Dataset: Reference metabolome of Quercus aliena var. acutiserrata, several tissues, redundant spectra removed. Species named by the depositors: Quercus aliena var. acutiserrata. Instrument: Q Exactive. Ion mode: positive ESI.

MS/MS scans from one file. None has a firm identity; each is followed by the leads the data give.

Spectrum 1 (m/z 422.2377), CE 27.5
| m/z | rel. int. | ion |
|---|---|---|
| 145.0857 | 100 | C7H13O3+ |
| 71.0498 | 88 | C4H7O+ |
| 207.1377 | 69 | C13H19O2+ |
| 225.1482 | 36 | C13H21O3+ |
| 127.0752 | 22 | C7H11O2+ |
| 138.0911 | 22 |  |
| 127.0390 | 21 | C6H7O3+ |
| 85.0289 | 20 | C4H5O2+ |
| 163.1115 | 18 | C11H15O+ |
| 189.1267 | 17 | C13H17O+ |
| 97.0287 | 16 | C5H5O2+ |
| 107.0857 | 16 | C8H11+ |
| 151.0749 | 16 | C9H11O2+ |
| 119.0855 | 15 | C9H11+ |
| 121.0649 | 15 | C8H9O+ |
| 177.1274 | 14 | C12H17O+ |
| 95.0858 | 14 | C7H11+ |
| 81.0341 | 14 | C5H5O+ |
| 123.0804 | 14 | C8H11O+ |
| 83.0497 | 13 | C5H7O+ |
| 93.0704 | 13 | C7H9+ |
| 109.0288 | 13 | C6H5O2+ |
| 69.0342 | 13 | C4H5O+ |
| 243.1591 | 13 | C13H23O4+ |
| 105.0702 | 13 | C8H9+ |
| 121.1010 | 12 | C9H13+ |
| 113.0598 | 12 | C6H9O2+ |
| 81.0705 | 12 | C6H9+ |
| 137.0959 | 12 | C9H13O+ |
| 149.0960 | 12 | C10H13O+ |
| 161.1322 | 11 | C12H17+ |
| 85.0654 | 10 | C5H9O+ |
| 109.0651 | 10 | C7H9O+ |
| 107.0493 | 10 | C7H7O+ |
| 124.0394 | 10 |  |
| 135.1169 | 10 | C10H15+ |
-> Tentative composition C19H36NO9+.

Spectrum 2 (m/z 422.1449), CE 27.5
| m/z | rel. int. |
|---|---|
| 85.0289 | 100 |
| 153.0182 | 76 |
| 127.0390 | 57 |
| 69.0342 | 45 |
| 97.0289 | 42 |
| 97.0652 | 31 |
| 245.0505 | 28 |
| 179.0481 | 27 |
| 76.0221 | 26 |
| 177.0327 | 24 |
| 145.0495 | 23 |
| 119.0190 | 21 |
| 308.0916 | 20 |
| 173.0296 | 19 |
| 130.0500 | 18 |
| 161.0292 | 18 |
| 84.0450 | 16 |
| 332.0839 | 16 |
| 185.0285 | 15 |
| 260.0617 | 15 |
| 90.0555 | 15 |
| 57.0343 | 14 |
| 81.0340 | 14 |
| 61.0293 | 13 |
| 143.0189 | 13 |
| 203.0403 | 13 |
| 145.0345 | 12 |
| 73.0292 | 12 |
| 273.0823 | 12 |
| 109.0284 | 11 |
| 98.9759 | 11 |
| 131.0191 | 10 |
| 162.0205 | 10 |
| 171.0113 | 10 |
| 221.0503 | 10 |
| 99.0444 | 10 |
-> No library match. Formula: undetermined. Low-mass fragments fit 145.0495 C6H9O4+, 130.0500 C5H8NO3+, 127.0390 C6H7O3+, 109.0284 C6H5O2+, 99.0444 C5H7O2+, 97.0652 C6H9O+, 97.0289 C5H5O2+, 90.0555 C3H8NO2+, 85.0289 C4H5O2+, 84.0450 C4H6NO+, 81.0340 C5H5O+. Commonly read as 84.0450 (glutamate or glutamine fragment), though other structures fit.

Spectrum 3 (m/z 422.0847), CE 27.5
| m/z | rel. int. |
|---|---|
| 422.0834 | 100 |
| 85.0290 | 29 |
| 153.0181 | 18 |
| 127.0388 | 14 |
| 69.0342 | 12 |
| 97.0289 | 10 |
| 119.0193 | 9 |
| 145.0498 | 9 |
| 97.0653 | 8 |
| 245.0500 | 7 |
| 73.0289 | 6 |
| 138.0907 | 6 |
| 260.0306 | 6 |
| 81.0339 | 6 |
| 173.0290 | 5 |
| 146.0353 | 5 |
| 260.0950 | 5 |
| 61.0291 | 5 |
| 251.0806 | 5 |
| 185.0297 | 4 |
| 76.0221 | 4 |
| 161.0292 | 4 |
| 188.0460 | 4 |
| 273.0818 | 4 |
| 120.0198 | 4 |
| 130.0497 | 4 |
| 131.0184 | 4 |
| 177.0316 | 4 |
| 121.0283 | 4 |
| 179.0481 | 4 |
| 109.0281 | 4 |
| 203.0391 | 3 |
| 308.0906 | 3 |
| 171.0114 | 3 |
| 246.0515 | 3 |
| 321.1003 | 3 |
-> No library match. Formula: undetermined. Low-mass fragments fit 145.0498 C6H9O4+, 130.0497 C5H8NO3+, 127.0388 C6H7O3+, 109.0281 C6H5O2+, 97.0653 C6H9O+, 97.0289 C5H5O2+, 85.0290 C4H5O2+, 81.0339 C5H5O+, 73.0289 C3H5O2+.

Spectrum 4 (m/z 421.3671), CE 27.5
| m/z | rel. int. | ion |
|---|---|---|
| 421.3671 | 100 | C27H49O3+ precursor |
| 403.3570 | 65 | C27H47O2+ loss of H2O |
| 83.0497 | 48 | C5H7O+ |
| 69.0706 | 47 | C5H9+ |
| 95.0860 | 38 | C7H11+ |
| 55.0550 | 36 | C4H7+ |
| 57.0707 | 34 | C4H9+ |
| 137.0595 | 32 | C8H9O2+ |
| 375.3618 | 30 | C26H47O+ loss of CH2O2 |
| 81.0705 | 29 | C6H9+ |
| 83.0861 | 28 | C6H11+ |
| 71.0862 | 24 | C5H11+ |
| 161.0962 | 24 | C11H13O+ |
| 109.1014 | 18 | C8H13+ |
| 97.1016 | 17 | C7H13+ |
| 107.0858 | 16 | C8H11+ |
| 119.0857 | 15 | C9H11+ |
| 93.0703 | 14 | C7H9+ |
| 123.0805 | 14 | C8H11O+ |
| 385.3474 | 14 | C27H45O+ loss of 2 H2O |
| 67.0550 | 14 | C5H7+ |
| 121.1014 | 12 | C9H13+ |
| 85.1017 | 12 | C6H13+ |
| 105.0702 | 12 | C8H9+ |
| 189.1276 | 12 | C13H17O+ |
| 133.1009 | 11 | C10H13+ |
| 135.0802 | 11 | C9H11O+ |
| 175.1115 | 11 | C12H15O+ |
| 139.0752 | 10 | C8H11O2+ |
| 79.0549 | 10 | C6H7+ |
| 161.1327 | 10 | C12H17+ |
| 109.0649 | 9 | C7H9O+ |
| 147.1171 | 9 | C11H15+ |
| 123.1169 | 8 | C9H15+ |
| 165.1273 | 8 | C11H17O+ |
| 151.0745 | 8 | C9H11O2+ |
-> C27H49O3+; most likely C27H48O3 as [M+H]+. No structure assigned.

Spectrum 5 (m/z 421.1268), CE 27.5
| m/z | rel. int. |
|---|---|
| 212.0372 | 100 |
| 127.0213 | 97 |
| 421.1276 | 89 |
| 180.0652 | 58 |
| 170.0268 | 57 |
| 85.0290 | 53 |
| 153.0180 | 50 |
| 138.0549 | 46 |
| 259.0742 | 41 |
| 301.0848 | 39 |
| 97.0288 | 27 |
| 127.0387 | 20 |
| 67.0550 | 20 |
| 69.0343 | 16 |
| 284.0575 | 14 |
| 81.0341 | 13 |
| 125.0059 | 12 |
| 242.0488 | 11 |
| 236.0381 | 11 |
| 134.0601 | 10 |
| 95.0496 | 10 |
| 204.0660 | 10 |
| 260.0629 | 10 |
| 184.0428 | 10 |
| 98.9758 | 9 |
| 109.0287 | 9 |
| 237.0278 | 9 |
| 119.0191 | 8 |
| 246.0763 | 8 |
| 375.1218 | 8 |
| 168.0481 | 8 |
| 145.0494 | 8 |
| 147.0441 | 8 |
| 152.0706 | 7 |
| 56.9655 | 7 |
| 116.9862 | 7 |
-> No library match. Candidate ion formulas, none certain: C16H25N2O9S+ (86% of fragment height). Top candidate: [M+H]+ of C16H24N2O9S. If C16H25N2O9S+: fragment formulas: 375.1218 C15H23N2O7S+, 301.0848 C12H17N2O5S+, 259.0742 C10H15N2O4S+, 246.0763 C13H12NO4+, 242.0488 C10H12NO4S+, 212.0372 C9H10NO3S+, 204.0660 C11H10NO3+, 184.0428 C8H10NO2S+, 180.0652 C9H10NO3+, 170.0268 C7H8NO2S+, 168.0481 C8H10NOS+, 153.0180 C7H5O4+, 152.0706 C8H10NO2+, 147.0441 C9H7O2+, 145.0494 C6H9O4+, 138.0549 C7H8NO2+, 134.0601 C8H8NO+, 127.0387 C6H7O3+, 127.0213 C6H7OS+, 125.0059 C6H5OS+, 109.0287 C6H5O2+, 97.0288 C5H5O2+, 95.0496 C6H7O+, 85.0290 C4H5O2+, 81.0341 C5H5O+, 69.0343 C4H5O+, 67.0550 C5H7+. Losses from the precursor: C6H10O5 to 259.0742.

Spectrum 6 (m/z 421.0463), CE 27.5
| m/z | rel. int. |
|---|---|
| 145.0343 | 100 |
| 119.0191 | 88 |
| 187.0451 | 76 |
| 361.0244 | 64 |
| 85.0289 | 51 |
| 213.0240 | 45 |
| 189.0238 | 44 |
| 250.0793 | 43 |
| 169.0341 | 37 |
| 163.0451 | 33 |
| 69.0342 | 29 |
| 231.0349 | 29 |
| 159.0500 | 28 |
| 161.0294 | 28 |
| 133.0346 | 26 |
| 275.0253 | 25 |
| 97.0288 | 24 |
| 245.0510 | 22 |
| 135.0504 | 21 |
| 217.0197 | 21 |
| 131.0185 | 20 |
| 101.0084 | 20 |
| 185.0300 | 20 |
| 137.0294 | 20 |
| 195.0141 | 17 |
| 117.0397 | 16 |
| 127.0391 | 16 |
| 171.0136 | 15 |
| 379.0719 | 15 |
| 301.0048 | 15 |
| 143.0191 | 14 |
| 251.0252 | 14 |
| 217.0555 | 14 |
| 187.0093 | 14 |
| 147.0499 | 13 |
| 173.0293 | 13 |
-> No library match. Formula: undetermined. Low-mass fragments fit 127.0391 C6H7O3+, 97.0288 C5H5O2+, 85.0289 C4H5O2+.

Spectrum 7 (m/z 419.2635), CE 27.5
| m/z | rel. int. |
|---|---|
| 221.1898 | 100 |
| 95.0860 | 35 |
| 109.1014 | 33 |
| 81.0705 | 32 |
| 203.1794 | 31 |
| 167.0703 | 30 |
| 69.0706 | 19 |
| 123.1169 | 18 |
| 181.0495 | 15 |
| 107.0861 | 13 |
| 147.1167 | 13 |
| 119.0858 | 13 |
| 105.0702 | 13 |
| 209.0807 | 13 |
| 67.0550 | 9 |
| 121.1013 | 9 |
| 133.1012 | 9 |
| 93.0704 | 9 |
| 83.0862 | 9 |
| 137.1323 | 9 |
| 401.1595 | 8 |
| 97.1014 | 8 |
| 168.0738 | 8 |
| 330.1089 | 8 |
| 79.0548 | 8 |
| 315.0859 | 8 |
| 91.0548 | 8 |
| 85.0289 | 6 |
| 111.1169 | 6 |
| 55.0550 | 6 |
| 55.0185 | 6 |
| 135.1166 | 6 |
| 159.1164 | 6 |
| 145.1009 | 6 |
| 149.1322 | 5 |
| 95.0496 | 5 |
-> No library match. Candidate ion formulas, none certain: C21H39O8+ (91% of fragment height). Top candidate: [M+H]+ of C21H38O8. If C21H39O8+: main product ions: 221.1898 C15H25O+, 209.0807 C11H13O4+, 203.1794 C15H23+, 181.0495 C9H9O4+, 167.0703 C9H11O3+, 159.1164 C12H15+, 149.1322 C11H17+, 147.1167 C11H15+, 145.1009 C11H13+, 137.1323 C10H17+, 135.1166 C10H15+, 133.1012 C10H13+, 123.1169 C9H15+, 121.1013 C9H13+, 119.0858 C9H11+, 111.1169 C8H15+, 109.1014 C8H13+, 107.0861 C8H11+, 105.0702 C8H9+, 97.1014 C7H13+, 95.0860 C7H11+, 95.0496 C6H7O+, 93.0704 C7H9+, 91.0548 C7H7+, 85.0289 C4H5O2+, 83.0862 C6H11+, 81.0705 C6H9+, 79.0548 C6H7+, 69.0706 C5H9+, 67.0550 C5H7+, 55.0550 C4H7+, 55.0185 C3H3O+.

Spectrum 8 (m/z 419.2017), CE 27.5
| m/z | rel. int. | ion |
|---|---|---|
| 257.1492 | 100 | C12H21N2O4+ |
| 127.0502 | 47 | C5H7N2O2+ |
| 81.0453 | 47 | C4H5N2+ |
| 419.2018 | 16 | C18H31N2O9+ precursor |
| 225.1230 | 15 | C11H17N2O3+ |
| 81.0704 | 7 | C6H9+ |
| 211.1440 | 7 | C11H19N2O2+ |
| 179.1177 | 6 | C10H15N2O+ |
| 163.1228 | 6 | C10H15N2+ |
| 207.1129 | 4 |  |
| 61.0292 | 4 |  |
| 85.0290 | 4 |  |
| 137.1070 | 4 |  |
| 124.0394 | 3 |  |
| 258.1528 | 3 |  |
-> C18H31N2O9+; most likely C18H30N2O9 as [M+H]+. No structure assigned.
